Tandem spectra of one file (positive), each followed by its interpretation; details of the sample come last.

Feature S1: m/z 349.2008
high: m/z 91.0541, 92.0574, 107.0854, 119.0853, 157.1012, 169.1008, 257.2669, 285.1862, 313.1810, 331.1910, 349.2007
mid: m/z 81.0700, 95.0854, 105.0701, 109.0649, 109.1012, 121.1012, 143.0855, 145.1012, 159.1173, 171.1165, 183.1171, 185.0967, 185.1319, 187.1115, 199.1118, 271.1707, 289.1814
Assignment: Likely formula C20H28O5 ([M+H]+, ion C20H29O5+). It comes off at 9.2 min.
Peak assignments: 81.0700 C6H9+ | 91.0541 C7H7+ | 95.0854 C7H11+ | 105.0701 C8H9+ | 107.0854 C8H11+ | 109.0649 C7H9O+ | 109.1012 C8H13+ | 119.0853 C9H11+ | 121.1012 C9H13+ | 143.0855 C11H11+ | 145.1012 C11H13+ | 157.1012 C12H13+ | 159.1173 C12H15+ | 169.1008 C13H13+ | 171.1165 C13H15+ | 183.1171 C14H15+ | 185.0967 C13H13O+ | 185.1319 C14H17+ | 187.1115 C13H15O+ | 199.1118 C14H15O+ | 331.1910 C20H27O4+ (H2O lost) | 349.2007 precursor

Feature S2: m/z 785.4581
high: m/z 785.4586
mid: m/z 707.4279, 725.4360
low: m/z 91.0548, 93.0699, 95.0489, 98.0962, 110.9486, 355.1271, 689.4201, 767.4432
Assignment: Losses from the precursor: C2H4O2 to 725.4360. Low-mass fragments fit 98.0962 C6H12N+, 95.0489 C6H7O+, 93.0699 C7H9+. It comes off at 9.2 min.

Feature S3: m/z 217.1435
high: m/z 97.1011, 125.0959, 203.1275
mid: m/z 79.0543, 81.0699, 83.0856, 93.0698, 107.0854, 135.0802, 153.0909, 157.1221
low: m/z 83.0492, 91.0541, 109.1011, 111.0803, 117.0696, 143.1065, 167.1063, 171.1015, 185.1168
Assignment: [M+H]+ of C11H20O4, probably Dimethyl azelate, COC(=O)CCCCCCCC(=O)OC. Likely class: Fatty Acyls. It comes off at 9.2 min.
Peak assignments: 79.0543 C6H7+ | 81.0699 C6H9+ | 83.0856 C6H11+ | 93.0698 C7H9+ | 97.1011 C7H13+ | 107.0854 C8H11+ | 125.0959 C8H13O+ (C3H8O3 lost) | 135.0802 C9H11O+ (C2H10O3 lost) | 153.0909 C9H13O2+ (C2H8O2 lost) | 157.1221 C9H17O2+ (piece *CCCCCCCC(=O)OC) | 171.1015 C9H15O3+ (C2H6O lost) | 203.1275 C10H19O4+ (CH2 lost)
Chance of each structure for C11H20O4 [M+H]+: Dimethyl azelate, COC(=O)CCCCCCCC(=O)OC, p=0.71 | 10-Methoxy-10-oxodecanoic acid, COC(=O)CCCCCCCCC(=O)O, p=0.04 | something else, p=0.25

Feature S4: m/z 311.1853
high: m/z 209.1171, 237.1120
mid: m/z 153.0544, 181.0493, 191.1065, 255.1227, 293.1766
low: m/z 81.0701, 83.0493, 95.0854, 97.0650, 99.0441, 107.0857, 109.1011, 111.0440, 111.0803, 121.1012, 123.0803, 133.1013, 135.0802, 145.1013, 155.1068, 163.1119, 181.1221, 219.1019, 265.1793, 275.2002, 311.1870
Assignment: Likely formula C17H26O5 ([M+H]+, ion C17H27O5+). It comes off at 9.2 min.
Peak assignments: 111.0440 C6H7O2+ | 153.0544 C8H9O3+ | 181.0493 C9H9O4+ | 191.1065 C12H15O2+ | 209.1171 C12H17O3+ | 237.1120 C13H17O4+ (C4H10O lost) | 255.1227 C13H19O5+ (C4H8 lost) | 311.1870 precursor

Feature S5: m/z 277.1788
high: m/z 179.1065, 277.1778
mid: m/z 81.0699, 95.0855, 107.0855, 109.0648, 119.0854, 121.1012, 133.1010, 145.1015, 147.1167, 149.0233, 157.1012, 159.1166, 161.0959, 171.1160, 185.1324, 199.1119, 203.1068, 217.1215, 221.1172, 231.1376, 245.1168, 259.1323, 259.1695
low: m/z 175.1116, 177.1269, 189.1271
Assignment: Low-mass fragments fit 159.1166 C12H15+, 157.1012 C12H13+, 147.1167 C11H15+, 145.1015 C11H13+, 133.1010 C10H13+, 121.1012 C9H13+, 119.0854 C9H11+, 109.0648 C7H9O+, 107.0855 C8H11+, 95.0855 C7H11+, 81.0699 C6H9+. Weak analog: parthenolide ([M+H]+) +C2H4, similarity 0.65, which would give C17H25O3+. It comes off at 9.3 min.

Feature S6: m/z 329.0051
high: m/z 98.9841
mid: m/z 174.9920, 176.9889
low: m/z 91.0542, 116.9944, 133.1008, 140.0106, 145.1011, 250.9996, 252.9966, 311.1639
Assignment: Formula candidates: C8H11Cl2N4O6+ 0.11. It comes off at 9.3 min.

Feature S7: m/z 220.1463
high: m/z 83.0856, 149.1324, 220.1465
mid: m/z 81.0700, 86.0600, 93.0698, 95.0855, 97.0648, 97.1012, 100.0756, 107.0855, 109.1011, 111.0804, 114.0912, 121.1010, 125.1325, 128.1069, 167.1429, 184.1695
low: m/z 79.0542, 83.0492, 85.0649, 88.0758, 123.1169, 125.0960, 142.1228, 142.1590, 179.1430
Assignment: Tentative composition C11H23ClNO+. It comes off at 9.3 min.
Peak assignments: 79.0542 C6H7+ | 81.0700 C6H9+ | 83.0492 C5H7O+ | 83.0856 C6H11+ | 85.0649 C5H9O+ | 86.0600 C4H8NO+ | 88.0758 C4H10NO+ | 93.0698 C7H9+ | 95.0855 C7H11+ | 97.0648 C6H9O+ | 97.1012 C7H13+ | 100.0756 C5H10NO+ | 107.0855 C8H11+ | 109.1011 C8H13+ | 111.0804 C7H11O+ | 114.0912 C6H12NO+ | 123.1169 C9H15+ (C2H8ClNO lost) | 125.1325 C9H17+ (C2H6ClNO lost) | 128.1069 C7H14NO+ (C4H9Cl lost) | 142.1228 C8H16NO+ (C3H7Cl lost) | 142.1590 C9H20N+ (C2H3ClO lost) | 184.1695 C11H22NO+ (HCl lost) | 220.1465 precursor

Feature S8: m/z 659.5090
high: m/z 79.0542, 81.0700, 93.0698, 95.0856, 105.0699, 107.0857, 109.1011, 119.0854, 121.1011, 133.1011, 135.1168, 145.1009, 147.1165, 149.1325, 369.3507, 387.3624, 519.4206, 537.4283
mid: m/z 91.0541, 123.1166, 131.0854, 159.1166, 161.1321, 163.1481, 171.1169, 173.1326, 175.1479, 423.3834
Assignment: Low-mass fragments fit 173.1326 C13H17+, 171.1169 C13H15+, 163.1481 C12H19+, 161.1321 C12H17+, 159.1166 C12H15+, 149.1325 C11H17+, 147.1165 C11H15+, 145.1009 C11H13+, 135.1168 C10H15+, 133.1011 C10H13+, 131.0854 C10H11+, 123.1166 C9H15+, 121.1011 C9H13+, 119.0854 C9H11+, 109.1011 C8H13+, 107.0857 C8H11+, 105.0699 C8H9+, 95.0856 C7H11+, 93.0698 C7H9+, 91.0541 C7H7+, 81.0700 C6H9+, 79.0542 C6H7+. It comes off at 9.4 min.

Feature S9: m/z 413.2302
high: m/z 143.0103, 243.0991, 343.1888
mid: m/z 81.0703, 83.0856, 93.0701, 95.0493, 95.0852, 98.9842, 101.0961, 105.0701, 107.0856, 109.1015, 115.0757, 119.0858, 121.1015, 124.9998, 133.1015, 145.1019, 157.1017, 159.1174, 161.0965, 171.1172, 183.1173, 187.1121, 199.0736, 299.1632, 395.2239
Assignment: Likely formula C18H37O8P ([M+H]+, ion C18H38O8P+). Likely class: Organic phosphoric acids and derivatives. It comes off at 9.4 min.
Peak assignments: 81.0703 C6H9+ | 83.0856 C6H11+ | 93.0701 C7H9+ | 95.0493 C6H7O+ | 95.0852 C7H11+ | 98.9842 H4O4P+ | 101.0961 C6H13O+ | 105.0701 C8H9+ | 107.0856 C8H11+ | 109.1015 C8H13+ | 115.0757 C6H11O2+ | 119.0858 C9H11+ | 121.1015 C9H13+ | 124.9998 C2H6O4P+ | 133.1015 C10H13+ | 143.0103 C2H8O5P+ | 145.1019 C11H13+ | 157.1017 C12H13+ | 159.1174 C12H15+ | 161.0965 C11H13O+ | 171.1172 C13H15+ | 183.1173 C14H15+ | 187.1121 C13H15O+ | 199.0736 C6H16O5P+ | 243.0991 C8H20O6P+ | 343.1888 C14H32O7P+ (C4H6O lost)

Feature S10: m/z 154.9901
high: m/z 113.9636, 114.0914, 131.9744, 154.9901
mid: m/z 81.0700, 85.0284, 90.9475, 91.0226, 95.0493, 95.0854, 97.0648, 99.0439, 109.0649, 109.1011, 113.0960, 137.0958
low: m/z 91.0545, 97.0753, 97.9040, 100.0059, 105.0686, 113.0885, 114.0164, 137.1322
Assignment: Probably not a sample metabolite as such: iron adduct ion, FeC4H7N2O+. It comes off at 9.4 min.

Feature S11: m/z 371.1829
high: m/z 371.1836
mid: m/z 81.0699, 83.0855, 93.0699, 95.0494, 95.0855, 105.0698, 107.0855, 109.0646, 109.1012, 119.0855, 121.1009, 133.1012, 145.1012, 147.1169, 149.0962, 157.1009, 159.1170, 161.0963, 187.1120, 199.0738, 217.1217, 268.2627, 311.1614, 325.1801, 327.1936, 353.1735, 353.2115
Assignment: Tentative composition C20H28NaO5+. It comes off at 9.4 min.
Peak assignments: 81.0699 C6H9+ | 83.0855 C6H11+ | 93.0699 C7H9+ | 95.0494 C6H7O+ | 95.0855 C7H11+ | 105.0698 C8H9+ | 107.0855 C8H11+ | 109.0646 C7H9O+ | 109.1012 C8H13+ | 119.0855 C9H11+ | 121.1009 C9H13+ | 133.1012 C10H13+ | 145.1012 C11H13+ | 147.1169 C11H15+ | 149.0962 C10H13O+ | 157.1009 C12H13+ | 159.1170 C12H15+ | 161.0963 C11H13O+ | 187.1120 C13H15O+ | 217.1217 C14H17O2+ | 311.1614 C18H24NaO3+ (C2H4O2 lost) | 327.1936 C19H28NaO3+ (CO2 lost) | 371.1836 precursor

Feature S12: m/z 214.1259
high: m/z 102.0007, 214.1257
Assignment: [M+H]+ of C11H19NOS, probably Octhilinone, CCCCCCCCn1sccc1=O. A better scan would help confirm this. It comes off at 9.4 min.
Peak assignments: 102.0007 C3H4NOS+ | 214.1257 precursor
Chance of each structure for C11H19NOS [M+H]+: Octhilinone, CCCCCCCCn1sccc1=O, p=0.86 | 2-octoxy-1,3-thiazole, CCCCCCCCOc1nccs1, p=0.03 | something else, p=0.11

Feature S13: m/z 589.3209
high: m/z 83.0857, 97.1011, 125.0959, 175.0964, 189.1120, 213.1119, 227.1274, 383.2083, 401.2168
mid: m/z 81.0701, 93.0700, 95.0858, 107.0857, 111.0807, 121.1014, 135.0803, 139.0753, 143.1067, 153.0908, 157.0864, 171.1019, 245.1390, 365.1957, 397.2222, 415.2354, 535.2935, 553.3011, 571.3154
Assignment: Tentative composition C29H49O12+. It comes off at 9.4 min.
Peak assignments: 81.0701 C6H9+ | 83.0857 C6H11+ | 93.0700 C7H9+ | 95.0858 C7H11+ | 97.1011 C7H13+ | 107.0857 C8H11+ | 111.0807 C7H11O+ | 121.1014 C9H13+ | 125.0959 C8H13O+ | 135.0803 C9H11O+ | 139.0753 C8H11O2+ | 143.1067 C8H15O2+ | 153.0908 C9H13O2+ | 157.0864 C8H13O3+ | 171.1019 C9H15O3+ | 175.0964 C8H15O4+ | 189.1120 C9H17O4+ | 213.1119 C11H17O4+ | 227.1274 C12H19O4+ | 245.1390 C12H21O5+ | 365.1957 C20H29O6+ | 397.2222 C21H33O7+ | 401.2168 C20H33O8+ | 553.3011 C29H45O10+ (2 H2O lost)

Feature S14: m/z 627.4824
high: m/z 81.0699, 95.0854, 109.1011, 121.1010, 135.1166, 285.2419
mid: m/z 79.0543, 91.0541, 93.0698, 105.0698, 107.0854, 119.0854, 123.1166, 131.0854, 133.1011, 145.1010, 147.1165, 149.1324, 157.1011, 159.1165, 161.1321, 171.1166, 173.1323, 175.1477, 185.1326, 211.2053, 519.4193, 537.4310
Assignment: Tentative composition C36H67O8+. It comes off at 9.4 min.
Peak assignments: 79.0543 C6H7+ | 81.0699 C6H9+ | 91.0541 C7H7+ | 93.0698 C7H9+ | 95.0854 C7H11+ | 105.0698 C8H9+ | 107.0854 C8H11+ | 109.1011 C8H13+ | 119.0854 C9H11+ | 121.1010 C9H13+ | 123.1166 C9H15+ | 131.0854 C10H11+ | 133.1011 C10H13+ | 135.1166 C10H15+ | 145.1010 C11H13+ | 147.1165 C11H15+ | 149.1324 C11H17+ | 157.1011 C12H13+ | 159.1165 C12H15+ | 161.1321 C12H17+ | 171.1166 C13H15+ | 173.1323 C13H17+ | 175.1477 C13H19+ | 185.1326 C14H17+ | 211.2053 C14H27O+ | 285.2419 C17H33O3+ | 537.4310 C36H57O3+ (H10O5 lost)

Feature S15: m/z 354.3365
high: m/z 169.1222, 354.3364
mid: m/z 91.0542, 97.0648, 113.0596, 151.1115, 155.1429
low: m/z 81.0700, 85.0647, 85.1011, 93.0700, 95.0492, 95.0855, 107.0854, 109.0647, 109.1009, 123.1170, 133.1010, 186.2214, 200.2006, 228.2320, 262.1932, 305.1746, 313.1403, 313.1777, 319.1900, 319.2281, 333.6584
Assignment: Tentative composition C22H44NO2+. It comes off at 9.4 min.
Peak assignments: 81.0700 C6H9+ | 85.0647 C5H9O+ | 91.0542 C7H7+ | 95.0492 C6H7O+ | 95.0855 C7H11+ | 97.0648 C6H9O+ | 109.1009 C8H13+ | 113.0596 C6H9O2+ | 123.1170 C9H15+ | 133.1010 C10H13+ | 151.1115 C10H15O+ | 155.1429 C10H19O+ | 169.1222 C10H17O2+ | 186.2214 C12H28N+ | 200.2006 C12H26NO+ | 228.2320 C14H30NO+ | 354.3364 precursor

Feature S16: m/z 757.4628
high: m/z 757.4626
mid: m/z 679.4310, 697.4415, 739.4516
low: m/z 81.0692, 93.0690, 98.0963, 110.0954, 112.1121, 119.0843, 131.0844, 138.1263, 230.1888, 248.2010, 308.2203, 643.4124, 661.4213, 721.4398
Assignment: Likely formula C42H64N2O10 ([M+H]+, ion C42H65N2O10+). It comes off at 9.5 min.
Peak assignments: 112.1121 C7H14N+ | 248.2010 C16H26NO+ | 661.4213 C40H57N2O6+ (C2H8O4 lost) | 679.4310 C40H59N2O7+ (C2H6O3 lost) | 697.4415 C40H61N2O8+ (C2H4O2 lost) | 721.4398 C42H61N2O8+ (2 H2O lost) | 739.4516 C42H63N2O9+ (H2O lost) | 757.4626 precursor
Chance of each structure for C42H64N2O10 [M+H]+: CNCCNCC1(O)C2OC(=O)C=C2C2C(CC3(O)C2(C)CCC2C3(O)CC3CC(C(C)C4CCCC4)CCC4C(O)CCC2(C=O)C34OC(C)=O)C1O (in silico), p=0.05 | CNCCNCC1(O)C2OC(=O)C=C2C2C(CC3(OC(C)=O)C2(C)CCC2C3(O)CC3CC(C(C)C4CCCC4)CCC4C(O)CCC2(C=O)C34O)C1O (in silico), p=0.03 | CNCCNCC1(O)C2OC(=O)C=C2C2C(CC3(O)C2(C)CCC2C3(O)CC3CC(C(C)C4CCCC4)CCC4C(OC(C)=O)CCC2(C=O)C34O)C1O (in silico), p=0.03 | something else, p=0.89

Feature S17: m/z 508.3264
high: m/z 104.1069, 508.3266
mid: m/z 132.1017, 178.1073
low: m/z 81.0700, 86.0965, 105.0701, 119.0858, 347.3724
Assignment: [M+H]+ of C28H45NO7; probably CCC=CCC=CCC=CCC=CCC=CCC(=O)OCC(O)COC(OCC[N+](C)(C)C)C(=O)[O-] or a near isomer. It comes off at 9.5 min.
Peak assignments: 104.1069 C5H14NO+ | 132.1017 C6H14NO2+ | 178.1073 C7H16NO4+ | 508.3266 precursor
Chance of each structure for C28H45NO7 [M+H]+: CCC=CCC=CCC=CCC=CCC=CCC(=O)OCC(O)COC(OCC[N+](C)(C)C)C(=O)[O-], p=0.71 | something else, p=0.29

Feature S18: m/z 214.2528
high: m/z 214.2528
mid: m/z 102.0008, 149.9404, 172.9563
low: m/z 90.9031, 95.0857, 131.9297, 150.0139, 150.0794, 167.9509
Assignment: Tentative composition C14H32N+. It comes off at 9.5 min.

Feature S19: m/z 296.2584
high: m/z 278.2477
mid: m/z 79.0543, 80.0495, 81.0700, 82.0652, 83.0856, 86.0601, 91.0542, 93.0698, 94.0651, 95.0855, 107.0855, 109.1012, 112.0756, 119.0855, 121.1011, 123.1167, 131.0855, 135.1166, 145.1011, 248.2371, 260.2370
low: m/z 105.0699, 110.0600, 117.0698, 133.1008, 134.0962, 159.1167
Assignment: A weak lead: SPB 18:3;O2, C18H33NO2, [M+H]+. It comes off at 9.5 min.
Peak assignments: 79.0543 C6H7+ | 80.0495 C5H6N+ | 81.0700 C6H9+ | 82.0652 C5H8N+ | 83.0856 C6H11+ | 86.0601 C4H8NO+ | 91.0542 C7H7+ | 93.0698 C7H9+ | 94.0651 C6H8N+ | 95.0855 C7H11+ | 105.0699 C8H9+ | 107.0855 C8H11+ | 109.1012 C8H13+ | 112.0756 C6H10NO+ | 117.0698 C9H9+ | 119.0855 C9H11+ | 121.1011 C9H13+ | 123.1167 C9H15+ | 131.0855 C10H11+ | 133.1008 C10H13+ | 135.1166 C10H15+ | 145.1011 C11H13+ | 159.1167 C12H15+ | 248.2371 C17H30N+ (CH4O2 lost) | 260.2370 C18H30N+ (2 H2O lost) | 278.2477 C18H32NO+ (H2O lost)

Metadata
Source given for the study: environmental samples
Mass spectrometer: Q Exactive
Preparation in this study: PPL solid-phase extraction of seawater DOM acidified to different pH; non-targeted LC-MS/MS on Q Exactive.
Sample: extract: PPL solid-phase extraction at pH 5; setting: coastal pier, seawater; material: seawater dissolved organic matter; treatment: sample pH 5 before extraction
Study: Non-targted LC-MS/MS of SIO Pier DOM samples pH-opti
